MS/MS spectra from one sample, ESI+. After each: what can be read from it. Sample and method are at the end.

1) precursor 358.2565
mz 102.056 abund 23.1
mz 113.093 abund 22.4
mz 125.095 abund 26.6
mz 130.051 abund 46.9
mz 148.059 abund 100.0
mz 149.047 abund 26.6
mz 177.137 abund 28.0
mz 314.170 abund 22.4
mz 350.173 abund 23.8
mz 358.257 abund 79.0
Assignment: Composition C19H36NO5+; not identified further. A better scan would help confirm this. RT 5.9 min.

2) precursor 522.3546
mz 125.097 abund 6.8 = C8H13O+
mz 143.084 abund 7.2
mz 163.106 abund 6.5
mz 184.075 abund 100.0
mz 321.159 abund 7.4
mz 339.288 abund 12.9 = C21H39O3+ (C5H14NO4P lost)
mz 436.292 abund 6.6
mz 485.365 abund 8.5
mz 505.347 abund 7.0
mz 522.350 abund 34.0 = C26H53NO7P+ (precursor)
Assignment: Ion formula probably C26H53NO7P+. Class: Glycerophospholipids. RT 5.9 min.

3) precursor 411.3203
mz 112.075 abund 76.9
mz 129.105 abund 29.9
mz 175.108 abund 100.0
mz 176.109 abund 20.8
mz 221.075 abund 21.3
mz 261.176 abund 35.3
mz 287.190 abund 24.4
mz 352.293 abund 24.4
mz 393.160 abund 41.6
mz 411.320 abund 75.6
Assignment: No confident match or formula. RT 6.0 min.

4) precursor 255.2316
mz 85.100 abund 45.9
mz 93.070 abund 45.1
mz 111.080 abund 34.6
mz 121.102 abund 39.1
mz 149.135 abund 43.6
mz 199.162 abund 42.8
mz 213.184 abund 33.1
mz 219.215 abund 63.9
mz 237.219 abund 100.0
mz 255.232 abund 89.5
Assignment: Tentatively the lipid FA 16:1 (C16H30O2, [M+H]+). Much of the strong signal is not assigned to this ion. RT 6.1 min.

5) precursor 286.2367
mz 76.039 abund 100.0 = C2H6NO2+
mz 76.053 abund 17.1
mz 95.080 abund 15.2
mz 109.097 abund 18.9
mz 123.117 abund 37.8 = C9H15+ (C7H17NO3 lost)
mz 171.114 abund 18.9
mz 211.208 abund 61.6 = C14H27O+ (C2H5NO2 lost)
mz 212.215 abund 16.5
mz 217.198 abund 18.9
mz 286.237 abund 62.2 = C16H32NO3+ (precursor)
Assignment: Tentatively Gly-C14:0, CCCCCCCCCCCCCC(=O)NCC(=O)O or a related isomer (C16H31NO3, [M+H]+). Class: Carboxylic acids and derivatives. RT 6.1 min.
Chance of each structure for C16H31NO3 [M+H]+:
Gly-C14:0, CCCCCCCCCCCCCC(=O)NCC(=O)O 0.57
not listed 0.43

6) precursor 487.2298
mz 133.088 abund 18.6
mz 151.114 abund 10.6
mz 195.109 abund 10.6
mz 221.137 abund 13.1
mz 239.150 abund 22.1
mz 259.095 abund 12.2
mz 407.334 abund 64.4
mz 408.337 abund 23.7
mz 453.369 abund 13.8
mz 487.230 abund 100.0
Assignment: Not annotated. RT 6.2 min.

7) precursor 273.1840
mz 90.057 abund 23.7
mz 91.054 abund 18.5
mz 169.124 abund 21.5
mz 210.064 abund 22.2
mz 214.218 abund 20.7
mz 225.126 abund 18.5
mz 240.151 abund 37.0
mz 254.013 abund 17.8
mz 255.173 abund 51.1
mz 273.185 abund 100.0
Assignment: C18H25O2+; most likely C18H24O2 as [M+H]+. No structure assigned. RT 6.2 min.

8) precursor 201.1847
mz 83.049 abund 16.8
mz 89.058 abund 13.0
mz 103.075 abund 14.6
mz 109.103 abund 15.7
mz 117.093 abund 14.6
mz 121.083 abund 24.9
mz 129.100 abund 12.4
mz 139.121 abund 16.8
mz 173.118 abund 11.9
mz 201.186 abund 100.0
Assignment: Composition C12H25O2+; not identified further. A better scan would help confirm this. RT 6.3 min.

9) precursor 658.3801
mz 87.044 abund 12.2 = C4H7O2+
mz 133.086 abund 15.9 = C6H13O3+
mz 223.114 abund 10.1
mz 253.192 abund 10.7
mz 291.237 abund 15.9 = C16H35O2S+
mz 543.374 abund 15.4 = C26H55O11+ (C2H6NNaOS lost)
mz 561.398 abund 100.0 = C28H58NaO9+ (H3NO3S lost)
mz 562.397 abund 44.9 = C27H57NNaO9+ (CH4O3S lost)
mz 563.408 abund 20.9
mz 577.356 abund 14.8
Assignment: Ion formula probably C28H61NNaO12S+. This ion alone may not settle the call. RT 6.4 min.

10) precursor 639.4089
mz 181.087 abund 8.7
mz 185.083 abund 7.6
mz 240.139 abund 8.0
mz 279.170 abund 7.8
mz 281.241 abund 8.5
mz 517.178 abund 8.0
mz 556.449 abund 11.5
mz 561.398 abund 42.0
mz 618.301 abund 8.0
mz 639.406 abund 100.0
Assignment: Ion formula probably C33H60NaO10+. This ion alone may not settle the call. RT 6.4 min.

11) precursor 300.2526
mz 90.055 abund 100.0 = C3H8NO2+
mz 123.076 abund 10.8
mz 125.139 abund 14.9
mz 171.142 abund 10.8
mz 175.202 abund 11.6
mz 211.207 abund 11.9 = C14H27O+ (C3H7NO2 lost)
mz 263.238 abund 14.6
mz 285.222 abund 11.2
mz 285.249 abund 15.7
mz 300.254 abund 37.7 = C17H34NO3+ (precursor)
Assignment: C17H34NO3+; most likely C17H33NO3 as [M+H]+. No structure assigned. Class: Carboxylic acids and derivatives. RT 6.4 min.

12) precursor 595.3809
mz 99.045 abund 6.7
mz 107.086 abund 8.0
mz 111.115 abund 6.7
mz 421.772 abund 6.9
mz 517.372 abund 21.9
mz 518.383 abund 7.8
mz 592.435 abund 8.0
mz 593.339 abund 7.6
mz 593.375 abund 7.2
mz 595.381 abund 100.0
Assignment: Ion formula probably C31H56NaO9+. This ion alone may not settle the call. RT 6.4 min.

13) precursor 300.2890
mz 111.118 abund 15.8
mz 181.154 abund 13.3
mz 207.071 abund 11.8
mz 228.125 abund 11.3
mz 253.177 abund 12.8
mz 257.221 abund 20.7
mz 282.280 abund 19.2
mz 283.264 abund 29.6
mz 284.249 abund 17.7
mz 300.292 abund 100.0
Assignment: Composition C18H38NO2+; not identified further. RT 6.8 min.

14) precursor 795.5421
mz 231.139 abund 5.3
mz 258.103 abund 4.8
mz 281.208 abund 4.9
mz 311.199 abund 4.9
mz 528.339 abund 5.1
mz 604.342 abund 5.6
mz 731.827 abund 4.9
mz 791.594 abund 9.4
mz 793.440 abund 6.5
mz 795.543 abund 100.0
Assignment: Ion formula probably C39H80NaO14+. A better scan would help confirm this. RT 6.9 min.

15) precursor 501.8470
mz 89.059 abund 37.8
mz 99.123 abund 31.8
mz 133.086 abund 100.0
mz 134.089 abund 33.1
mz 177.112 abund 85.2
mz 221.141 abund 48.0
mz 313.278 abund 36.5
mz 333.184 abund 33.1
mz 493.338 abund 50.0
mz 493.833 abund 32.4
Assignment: Fragments with one fitting formula: 89.059 C4H9O2+. Possible markers: 89.059 (polyethylene glycol unit). RT 7.1 min.

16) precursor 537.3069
mz 103.039 abund 6.9 = C4H7O3+
mz 106.059 abund 6.7
mz 376.216 abund 9.4
mz 406.198 abund 6.9
mz 413.324 abund 11.9 = C22H46NaO5+ (C2H4O4S lost)
mz 438.368 abund 7.2
mz 457.348 abund 100.0 = C24H50NaO6+ (SO3 lost)
mz 458.354 abund 40.6
mz 499.239 abund 9.4
mz 523.434 abund 12.9
Assignment: Ion formula probably C24H50NaO9S+. This ion alone may not settle the call. RT 7.1 min.

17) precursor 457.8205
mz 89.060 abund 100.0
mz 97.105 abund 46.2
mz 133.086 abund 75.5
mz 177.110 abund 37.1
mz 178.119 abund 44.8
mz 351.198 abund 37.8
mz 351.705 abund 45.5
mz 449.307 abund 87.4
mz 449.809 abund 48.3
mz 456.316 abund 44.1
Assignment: Fragments with one fitting formula: 89.060 C4H9O2+. Possible markers: 89.060 (polyethylene glycol unit). RT 7.1 min.

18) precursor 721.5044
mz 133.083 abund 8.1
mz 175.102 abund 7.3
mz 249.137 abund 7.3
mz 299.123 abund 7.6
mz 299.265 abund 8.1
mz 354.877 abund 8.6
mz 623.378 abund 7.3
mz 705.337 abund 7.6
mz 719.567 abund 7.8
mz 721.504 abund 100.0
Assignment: Ion formula probably C36H74NaO12+. This ion alone may not settle the call. RT 7.3 min.

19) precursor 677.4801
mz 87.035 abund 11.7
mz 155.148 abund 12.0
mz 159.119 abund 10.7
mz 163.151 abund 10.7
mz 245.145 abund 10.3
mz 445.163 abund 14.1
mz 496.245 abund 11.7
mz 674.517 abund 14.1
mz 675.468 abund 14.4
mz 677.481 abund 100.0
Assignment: Ion formula probably C34H70NaO11+. This ion alone may not settle the call. RT 7.3 min.

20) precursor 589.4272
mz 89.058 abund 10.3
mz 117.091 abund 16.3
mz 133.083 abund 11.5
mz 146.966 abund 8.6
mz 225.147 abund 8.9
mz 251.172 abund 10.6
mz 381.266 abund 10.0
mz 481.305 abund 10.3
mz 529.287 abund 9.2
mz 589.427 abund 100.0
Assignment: Ion formula probably C30H62NaO9+. This ion alone may not settle the call. RT 7.3 min.

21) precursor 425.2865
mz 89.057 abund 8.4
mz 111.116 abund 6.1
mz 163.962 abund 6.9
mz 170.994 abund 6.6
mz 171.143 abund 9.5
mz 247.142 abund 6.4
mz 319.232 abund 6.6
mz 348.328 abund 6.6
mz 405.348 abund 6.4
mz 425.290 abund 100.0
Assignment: Composition C22H42NaO6+; not identified further. This ion alone may not settle the call. RT 7.4 min.

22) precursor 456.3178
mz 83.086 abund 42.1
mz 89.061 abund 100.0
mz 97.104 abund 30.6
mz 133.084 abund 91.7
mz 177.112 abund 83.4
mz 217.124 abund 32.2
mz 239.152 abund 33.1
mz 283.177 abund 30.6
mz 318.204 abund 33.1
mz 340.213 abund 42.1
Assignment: Fragments with one fitting formula: 89.061 C4H9O2+, 83.086 C6H11+. Possible markers: 89.061 (polyethylene glycol unit). RT 7.5 min.

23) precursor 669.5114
mz 89.060 abund 42.6 = C4H9O2+
mz 133.086 abund 37.9 = C6H13O3+
mz 135.102 abund 15.9 = C6H15O3+
mz 177.112 abund 49.7 = C8H17O4+
mz 221.138 abund 25.9 = C10H21O5+
mz 299.294 abund 38.2 = C19H39O2+
mz 309.194 abund 19.2 = C14H29O7+
mz 343.317 abund 16.7 = C21H43O3+
mz 459.280 abund 17.7 = C20H43O11+
mz 669.513 abund 100.0 = C35H73O11+ (precursor)
Assignment: Ion formula probably C35H73O11+. RT 7.6 min.
Chance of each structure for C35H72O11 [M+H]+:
CCCCCCCCCCCCCCCOCCOCCOCCOCCOCCOCCOCCOCCOCCOCCO 0.32
not listed 0.68

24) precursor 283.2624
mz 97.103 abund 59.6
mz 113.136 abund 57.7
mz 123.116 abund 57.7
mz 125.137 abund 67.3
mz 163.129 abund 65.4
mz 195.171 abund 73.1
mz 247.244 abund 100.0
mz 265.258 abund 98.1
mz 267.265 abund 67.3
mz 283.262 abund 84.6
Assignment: Ion formula probably C18H35O2+. Much of the strong signal is not assigned to this ion. RT 7.8 min.

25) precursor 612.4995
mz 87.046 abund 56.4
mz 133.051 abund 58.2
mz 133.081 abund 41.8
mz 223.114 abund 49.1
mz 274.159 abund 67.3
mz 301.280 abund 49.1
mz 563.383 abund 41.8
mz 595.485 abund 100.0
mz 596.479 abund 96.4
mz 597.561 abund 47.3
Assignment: Ion formula probably C32H70NO9+. A better scan would help confirm this. RT 7.9 min.

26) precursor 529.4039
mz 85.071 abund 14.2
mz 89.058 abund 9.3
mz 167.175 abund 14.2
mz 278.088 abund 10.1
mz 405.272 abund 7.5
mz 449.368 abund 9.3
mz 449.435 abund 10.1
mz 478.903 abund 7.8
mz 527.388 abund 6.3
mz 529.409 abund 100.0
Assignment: Losses from the precursor: HPO3 to 449.435. Fragments with one fitting formula: 89.058 C4H9O2+. Possible markers: 89.058 (polyethylene glycol unit). RT 8.0 min.

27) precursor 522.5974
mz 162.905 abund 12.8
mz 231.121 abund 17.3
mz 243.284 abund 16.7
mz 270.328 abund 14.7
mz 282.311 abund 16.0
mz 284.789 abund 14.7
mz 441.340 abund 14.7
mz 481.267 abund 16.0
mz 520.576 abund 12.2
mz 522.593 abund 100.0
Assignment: Ion formula probably C36H76N+. A better scan would help confirm this. RT 8.0 min.

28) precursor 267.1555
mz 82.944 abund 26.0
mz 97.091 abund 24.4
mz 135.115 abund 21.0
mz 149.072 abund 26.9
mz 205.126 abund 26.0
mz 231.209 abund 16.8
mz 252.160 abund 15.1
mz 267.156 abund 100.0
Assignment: Ion formula probably C15H23O4+. A better scan would help confirm this. RT 8.9 min.

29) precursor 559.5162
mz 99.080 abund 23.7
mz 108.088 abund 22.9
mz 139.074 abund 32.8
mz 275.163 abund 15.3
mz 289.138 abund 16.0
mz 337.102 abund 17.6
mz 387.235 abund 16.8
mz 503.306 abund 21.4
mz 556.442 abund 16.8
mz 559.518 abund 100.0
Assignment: Ion formula probably C34H68N2NaO2+. This ion alone may not settle the call. RT 8.9 min.

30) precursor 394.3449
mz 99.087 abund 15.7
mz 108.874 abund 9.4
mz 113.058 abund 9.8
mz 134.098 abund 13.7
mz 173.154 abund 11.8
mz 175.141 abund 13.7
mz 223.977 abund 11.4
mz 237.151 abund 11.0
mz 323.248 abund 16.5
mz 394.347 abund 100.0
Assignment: Ion formula probably C28H44N+. A better scan would help confirm this. RT 9.0 min.

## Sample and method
Sample origin: Homo sapiens
Mass spectrometer: maXis
Method: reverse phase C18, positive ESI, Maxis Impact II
Time: Week 9
Material: skin swab, armpit
Clinical group: healthy
Title: Lululemon clothes study
Keywords: clothes, beauty
Repository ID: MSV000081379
